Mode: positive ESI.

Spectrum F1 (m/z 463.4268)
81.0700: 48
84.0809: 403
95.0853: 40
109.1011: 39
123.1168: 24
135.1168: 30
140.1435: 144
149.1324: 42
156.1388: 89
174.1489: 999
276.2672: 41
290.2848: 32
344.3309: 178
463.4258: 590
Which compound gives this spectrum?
C29H55N2O2+; most likely C29H54N2O2 as [M+H]+. No structure assigned. Observed at 3.8 min.
Assigned peaks: 81.0700 C6H9+ | 84.0809 C5H10N+ | 95.0853 C7H11+ | 140.1435 C9H18N+ | 149.1324 C11H17+ | 156.1388 C9H18NO+ | 174.1489 C9H20NO2+ | 344.3309 C24H42N+ | 463.4258 precursor

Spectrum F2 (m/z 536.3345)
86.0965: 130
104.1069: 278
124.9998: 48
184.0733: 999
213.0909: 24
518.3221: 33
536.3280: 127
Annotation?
Tentatively the lipid LPC 18:2;O (C26H50NO8P, [M+H]+). Observed at 4.2 min.
Assigned peaks: 86.0965 C5H12N+ | 104.1069 C5H14NO+ | 124.9998 C2H6O4P+

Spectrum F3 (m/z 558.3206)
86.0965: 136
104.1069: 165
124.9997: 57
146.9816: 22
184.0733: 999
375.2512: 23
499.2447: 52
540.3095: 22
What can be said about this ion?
Tentatively the lipid LPC 20:5;O (C28H48NO8P, [M+H]+). Observed at 4.1 min.
Assigned peaks: 86.0965 C5H12N+ | 104.1069 C5H14NO+ | 124.9997 C2H6O4P+ | 499.2447 C25H40O8P+ (loss of C3H9N)

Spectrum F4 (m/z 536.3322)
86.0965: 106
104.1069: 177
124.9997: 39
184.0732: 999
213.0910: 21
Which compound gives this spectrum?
Tentatively the lipid LPC 18:2;O (C26H50NO8P, [M+H]+). Observed at 4.2 min.
Assigned peaks: 86.0965 C5H12N+ | 104.1069 C5H14NO+

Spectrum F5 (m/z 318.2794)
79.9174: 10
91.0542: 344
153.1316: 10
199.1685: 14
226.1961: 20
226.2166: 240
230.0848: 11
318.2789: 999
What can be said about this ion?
C21H36NO+; most likely C21H36NO as [M]+. No structure assigned. Likely class: Benzene and substituted derivatives. Observed at 3.8 min.
Candidates for C21H36NO [M]+, with the chance of each: 0.20 CC(=O)CCCCCCCCCC[N+](C)(C)Cc1ccccc1 (in silico) | 0.03 benzyl-dodecanoyl-dimethylazanium, CCCCCCCCCCCC(=O)[N+](C)(C)Cc1ccccc1 | 0.77 none of these
Assigned peaks: 91.0542 C7H7+ | 226.2166 C14H28NO+ (loss of C7H8) | 318.2789 precursor

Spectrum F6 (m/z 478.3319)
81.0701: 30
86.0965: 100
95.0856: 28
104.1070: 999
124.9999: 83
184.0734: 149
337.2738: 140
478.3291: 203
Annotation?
Likely the lipid LPC O-16:2 (C24H48NO6P, [M+H]+). Observed at 4.6 min.
Assigned peaks: 86.0965 C5H12N+ | 104.1070 C5H14NO+ | 124.9999 C2H6O4P+ | 337.2738 C21H37O3+ | 478.3291 precursor

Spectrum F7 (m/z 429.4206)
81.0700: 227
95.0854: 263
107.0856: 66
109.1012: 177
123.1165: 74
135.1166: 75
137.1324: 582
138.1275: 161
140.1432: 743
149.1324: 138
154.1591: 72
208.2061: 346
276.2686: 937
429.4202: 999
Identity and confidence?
Tentatively CC(C)=CCNCCCCN(CC=C(C)C)CC1C(C)=CCC2C(C)(C)CCCC12C or a related isomer (C29H52N2, [M+H]+). Observed at 4.1 min.
Candidates for C29H52N2 [M+H]+, with the chance of each: 0.19 CC(C)=CCNCCCCN(CC=C(C)C)CC1C(C)=CCC2C(C)(C)CCCC12C | 0.10 CC(C)=CCCC(C)=CCCC(C)=CCNCCCCNCC=C(C)CCC=C(C)C (in silico) | 0.71 none of these
Assigned peaks: 81.0700 C6H9+ | 95.0854 C7H11+ | 107.0856 C8H11+ | 109.1012 C8H13+ | 123.1165 C9H15+ | 135.1166 C10H15+ | 137.1324 C10H17+ | 138.1275 C9H16N+ | 140.1432 C9H18N+ | 149.1324 C11H17+ | 154.1591 C10H20N+ | 208.2061 C14H26N+ | 276.2686 C19H34N+ | 429.4202 precursor

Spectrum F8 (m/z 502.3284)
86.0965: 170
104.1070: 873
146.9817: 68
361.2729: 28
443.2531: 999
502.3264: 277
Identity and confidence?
C24H50NNaO6P+; most likely C24H50NO6P as [M+Na]+. No structure assigned. Likely class: Glycerophospholipids. Observed at 4.7 min.
Assigned peaks: 86.0965 C5H12N+ | 104.1070 C5H14NO+ | 146.9817 C2H5NaO4P+ | 443.2531 C21H41NaO6P+ (loss of C3H9N) | 502.3264 precursor

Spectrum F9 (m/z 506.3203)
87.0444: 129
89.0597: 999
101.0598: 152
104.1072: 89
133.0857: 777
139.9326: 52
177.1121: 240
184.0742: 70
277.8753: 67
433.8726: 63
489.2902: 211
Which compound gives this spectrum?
Fragments with one fitting formula: 104.1072 C5H14NO+, 101.0598 C5H9O2+, 89.0597 C4H9O2+, 87.0444 C4H7O2+. Possible markers: 89.0597 (polyethylene glycol unit). Observed at 2.4 min.

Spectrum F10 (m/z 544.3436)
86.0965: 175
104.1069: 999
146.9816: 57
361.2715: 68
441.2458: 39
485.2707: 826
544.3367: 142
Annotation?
Neutral losses: C3H9N to 485.2707. Fragments with one fitting formula: 104.1069 C5H14NO+, 86.0965 C5H12N+. Possible markers: 104.1069 (choline). Observed at 4.3 min.

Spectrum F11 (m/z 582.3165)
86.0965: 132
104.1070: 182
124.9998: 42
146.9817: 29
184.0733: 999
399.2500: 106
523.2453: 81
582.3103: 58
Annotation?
Ion formula probably C30H49NO8P+. Likely class: Glycerophospholipids. Observed at 4.1 min.
Assigned peaks: 86.0965 C5H12N+ | 104.1070 C5H14NO+ | 124.9998 C2H6O4P+ | 399.2500 C18H40O7P+ | 523.2453 C27H40O8P+ (loss of C3H9N)

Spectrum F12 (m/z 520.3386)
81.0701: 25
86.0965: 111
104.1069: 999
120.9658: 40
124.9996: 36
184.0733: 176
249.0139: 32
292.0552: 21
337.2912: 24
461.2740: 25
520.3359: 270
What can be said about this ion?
C26H51NO7P+; most likely C26H50NO7P as [M+H]+. No structure assigned. Likely class: Glycerophospholipids. Observed at 4.2 min.
Assigned peaks: 86.0965 C5H12N+ | 104.1069 C5H14NO+ | 520.3359 precursor

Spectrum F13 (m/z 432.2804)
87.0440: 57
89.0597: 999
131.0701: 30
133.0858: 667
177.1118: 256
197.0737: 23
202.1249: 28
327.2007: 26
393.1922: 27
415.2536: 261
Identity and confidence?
Likely Nonaethylene glycol, OCCOCCOCCOCCOCCOCCOCCOCCOCCO (C18H38O10, [M+NH4]+). Likely class: Organooxygen compounds. Observed at 2.5 min.
Candidates for C18H38O10 [M+NH4]+, with the chance of each: 0.88 Nonaethylene glycol, OCCOCCOCCOCCOCCOCCOCCOCCOCCO | 0.12 none of these
Assigned peaks: 87.0440 C4H7O2+ | 89.0597 C4H9O2+ | 133.0858 C6H13O3+ | 177.1118 C8H17O4+ | 415.2536 C18H39O10+ (loss of NH3)

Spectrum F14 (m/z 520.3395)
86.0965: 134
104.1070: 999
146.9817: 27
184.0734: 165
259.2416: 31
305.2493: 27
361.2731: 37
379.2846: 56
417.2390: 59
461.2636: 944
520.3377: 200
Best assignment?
C24H52NNaO7P+; most likely C24H52NO7P as [M+Na]+. No structure assigned. Likely class: Glycerophospholipids. Observed at 4.6 min.
Candidates for C24H52NO7P [M+Na]+, with the chance of each: 0.17 1-O-(1-hydroxyhexadecyl)-glycero-3-phosphocholine, CCCCCCCCCCCCCCCC(O)OCC(O)COP(=O)([O-])OCC[N+](C)(C)C | 0.05 CCCCCCCCCCCCCCCCOOCC(O)COP(=O)([O-])OCC[N+](C)(C)C | 0.78 none of these
Assigned peaks: 86.0965 C5H12N+ | 104.1070 C5H14NO+ | 379.2846 C23H39O4+ | 417.2390 C19H39NaO6P+ | 461.2636 C21H43NaO7P+ (loss of C3H9N) | 520.3377 precursor

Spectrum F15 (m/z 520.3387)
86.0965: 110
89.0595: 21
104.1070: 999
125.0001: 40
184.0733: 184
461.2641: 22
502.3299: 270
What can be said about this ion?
Tentatively the lipid LPC 18:2 (C26H50NO7P, [M+H]+). Observed at 3.9 min.
Assigned peaks: 86.0965 C5H12N+ | 104.1070 C5H14NO+ | 125.0001 C2H6O4P+ | 502.3299 C26H49NO6P+ (loss of H2O)

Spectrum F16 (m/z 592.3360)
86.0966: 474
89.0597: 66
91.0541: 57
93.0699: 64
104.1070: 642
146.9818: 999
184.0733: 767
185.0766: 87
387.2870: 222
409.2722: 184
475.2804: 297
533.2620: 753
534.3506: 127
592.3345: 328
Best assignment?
Likely the lipid LPC 22:5 (C30H52NO7P, [M+Na]+). Observed at 4.8 min.
Assigned peaks: 86.0966 C5H12N+ | 91.0541 C7H7+ | 93.0699 C7H9+ | 104.1070 C5H14NO+ | 146.9818 C2H5NaO4P+ | 387.2870 C23H40NaO3+ | 533.2620 C27H43NaO7P+ (loss of C3H9N) | 592.3345 precursor

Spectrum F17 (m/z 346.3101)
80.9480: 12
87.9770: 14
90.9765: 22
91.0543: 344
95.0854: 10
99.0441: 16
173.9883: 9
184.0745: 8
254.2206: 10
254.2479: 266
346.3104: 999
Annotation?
C23H40NO+; most likely C23H40NO as [M]+. No structure assigned. Likely class: Benzene and substituted derivatives. Observed at 4.3 min.
Candidates for C23H40NO [M]+, with the chance of each: 0.06 CC(=O)CCCCCCCCCCCC[N+](C)(C)Cc1ccccc1 | 0.04 CCCCCCCCCCCC(=O)CC[N+](C)(C)Cc1ccccc1 (in silico) | 0.03 CCCCCCCCC(=O)CCCCC[N+](C)(C)Cc1ccccc1 (in silico) | 0.87 none of these
Assigned peaks: 91.0543 C7H7+ | 254.2479 C16H32NO+ (loss of C7H8) | 346.3104 precursor

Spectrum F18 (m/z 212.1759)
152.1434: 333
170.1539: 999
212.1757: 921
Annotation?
C11H22N3O+; most likely C11H21N3O as [M+H]+. No structure assigned. Observed at 2.9 min.
Assigned peaks: 152.1434 C10H18N+ (loss of CH4N2O) | 170.1539 C10H20NO+ (loss of CH2N2) | 212.1757 precursor

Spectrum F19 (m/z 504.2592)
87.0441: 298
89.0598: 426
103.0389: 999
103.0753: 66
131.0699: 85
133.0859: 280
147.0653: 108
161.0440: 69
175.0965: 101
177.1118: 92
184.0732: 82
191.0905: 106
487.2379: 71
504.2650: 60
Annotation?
Ranked ion formulas (unconfirmed): C27H38NO8+ 0.74. Under C27H38NO8+: fragments: 191.0905 C8H15O5+, 175.0965 C8H15O4+, 161.0440 C6H9O5+, 147.0653 C6H11O4+, 131.0699 C6H11O3+, 103.0753 C5H11O2+, 103.0389 C4H7O3+, 87.0441 C4H7O2+. Observed at 2.6 min.

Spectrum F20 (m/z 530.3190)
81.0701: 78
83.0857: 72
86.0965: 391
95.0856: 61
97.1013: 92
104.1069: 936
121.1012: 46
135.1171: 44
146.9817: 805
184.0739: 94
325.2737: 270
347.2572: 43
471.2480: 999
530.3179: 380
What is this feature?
Likely the lipid LPC 17:1 (C25H50NO7P, [M+Na]+). Observed at 4.8 min.
Assigned peaks: 81.0701 C6H9+ | 83.0857 C6H11+ | 86.0965 C5H12N+ | 95.0856 C7H11+ | 97.1013 C7H13+ | 104.1069 C5H14NO+ | 121.1012 C9H13+ | 135.1171 C10H15+ | 146.9817 C2H5NaO4P+ | 325.2737 C20H37O3+ | 471.2480 C22H41NaO7P+ (loss of C3H9N) | 530.3179 precursor

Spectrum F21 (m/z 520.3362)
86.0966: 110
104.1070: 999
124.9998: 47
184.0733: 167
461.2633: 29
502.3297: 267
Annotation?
Fragments with one fitting formula: 104.1070 C5H14NO+, 86.0966 C5H12N+. Possible markers: 104.1070 (choline). Observed at 3.9 min.

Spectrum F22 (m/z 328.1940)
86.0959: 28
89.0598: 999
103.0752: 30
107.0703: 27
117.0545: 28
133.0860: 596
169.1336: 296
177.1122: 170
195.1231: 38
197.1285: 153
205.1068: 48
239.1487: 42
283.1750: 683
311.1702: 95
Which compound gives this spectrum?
Fragments with one fitting formula: 169.1336 C9H17N2O+, 133.0860 C6H13O3+, 89.0598 C4H9O2+. Possible markers: 133.0860 (polyethylene glycol unit), 89.0598 (polyethylene glycol unit). Observed at 2.3 min.

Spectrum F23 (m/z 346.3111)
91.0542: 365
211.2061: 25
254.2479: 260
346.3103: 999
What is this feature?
C23H40NO+; most likely C23H40NO as [M]+. No structure assigned. Likely class: Benzene and substituted derivatives. Observed at 4.4 min.
Candidates for C23H40NO [M]+, with the chance of each: 0.06 CC(=O)CCCCCCCCCCCC[N+](C)(C)Cc1ccccc1 | 0.04 CCCCCCCCCCCC(=O)CC[N+](C)(C)Cc1ccccc1 (in silico) | 0.03 CCCCCCCCC(=O)CCCCC[N+](C)(C)Cc1ccccc1 (in silico) | 0.87 none of these
Assigned peaks: 91.0542 C7H7+ | 211.2061 C14H27O+ | 254.2479 C16H32NO+ (loss of C7H8) | 346.3103 precursor

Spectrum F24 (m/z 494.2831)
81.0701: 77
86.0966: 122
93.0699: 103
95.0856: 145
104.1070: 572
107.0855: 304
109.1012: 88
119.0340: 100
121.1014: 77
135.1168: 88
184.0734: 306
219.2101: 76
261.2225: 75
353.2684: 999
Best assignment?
Fragments with one fitting formula: 135.1168 C10H15+, 121.1014 C9H13+, 119.0340 C4H7O4+, 109.1012 C8H13+, 107.0855 C8H11+, 104.1070 C5H14NO+, 95.0856 C7H11+, 93.0699 C7H9+, 86.0966 C5H12N+, 81.0701 C6H9+. Possible markers: 104.1070 (choline). Observed at 4.4 min.

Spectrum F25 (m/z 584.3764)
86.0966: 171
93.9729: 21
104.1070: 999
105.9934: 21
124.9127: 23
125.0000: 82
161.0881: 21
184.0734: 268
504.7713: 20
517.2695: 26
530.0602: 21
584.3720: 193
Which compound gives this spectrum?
Ion formula probably C29H55NNaO9+. Another ion of the same compound would help confirm this. Observed at 4.7 min.
Assigned peaks: 86.0966 C5H12N+ | 104.1070 C5H14NO+ | 584.3720 precursor

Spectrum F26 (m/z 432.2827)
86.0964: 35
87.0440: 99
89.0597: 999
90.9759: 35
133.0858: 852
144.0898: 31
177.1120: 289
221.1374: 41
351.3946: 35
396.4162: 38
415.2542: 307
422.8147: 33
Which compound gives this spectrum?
Likely Nonaethylene glycol, OCCOCCOCCOCCOCCOCCOCCOCCOCCO (C18H38O10, [M+NH4]+). Likely class: Organooxygen compounds. Observed at 2.5 min.
Candidates for C18H38O10 [M+NH4]+, with the chance of each: 0.87 Nonaethylene glycol, OCCOCCOCCOCCOCCOCCOCCOCCOCCO | 0.13 none of these
Assigned peaks: 87.0440 C4H7O2+ | 89.0597 C4H9O2+ | 133.0858 C6H13O3+ | 177.1120 C8H17O4+ | 415.2542 C18H39O10+ (loss of NH3)

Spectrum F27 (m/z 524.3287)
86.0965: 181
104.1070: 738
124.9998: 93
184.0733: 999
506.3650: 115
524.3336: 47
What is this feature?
Fragments with one fitting formula: 104.1070 C5H14NO+, 86.0965 C5H12N+. Possible markers: 104.1070 (choline). Observed at 4.1 min.

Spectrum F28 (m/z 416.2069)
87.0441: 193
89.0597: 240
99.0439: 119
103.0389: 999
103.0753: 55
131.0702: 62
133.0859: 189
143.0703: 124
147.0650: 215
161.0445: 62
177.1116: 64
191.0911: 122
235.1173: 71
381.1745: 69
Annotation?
Ranked ion formulas (unconfirmed): C23H30NO6+ 0.79. Under C23H30NO6+: fragment formulas: 235.1173 C10H19O6+, 191.0911 C8H15O5+, 161.0445 C6H9O5+, 147.0650 C6H11O4+, 143.0703 C7H11O3+, 131.0702 C6H11O3+, 103.0753 C5H11O2+, 103.0389 C4H7O3+, 99.0439 C5H7O2+, 87.0441 C4H7O2+. Observed at 2.4 min.

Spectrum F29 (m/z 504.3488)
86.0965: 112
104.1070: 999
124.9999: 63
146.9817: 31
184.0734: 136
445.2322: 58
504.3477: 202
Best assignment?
Fragments with one fitting formula: 104.1070 C5H14NO+, 86.0965 C5H12N+. Possible markers: 104.1070 (choline). Observed at 4.6 min.

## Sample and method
Source: Tunicata
Instrument: Q Exactive
Study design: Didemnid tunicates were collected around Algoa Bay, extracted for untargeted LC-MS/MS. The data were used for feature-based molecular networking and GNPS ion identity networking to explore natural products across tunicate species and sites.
Preparation in this study: Frozen tunicate tissue extracted with dichloromethane-methanol (2:1); reverse phase C18 LC, ESI positive, Q Exactive.
Method: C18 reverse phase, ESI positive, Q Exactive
Material: tunicate tissue
Strain: Didemnum sp - Yellow
Extract: dichloromethane-methanol (2:1)
Study: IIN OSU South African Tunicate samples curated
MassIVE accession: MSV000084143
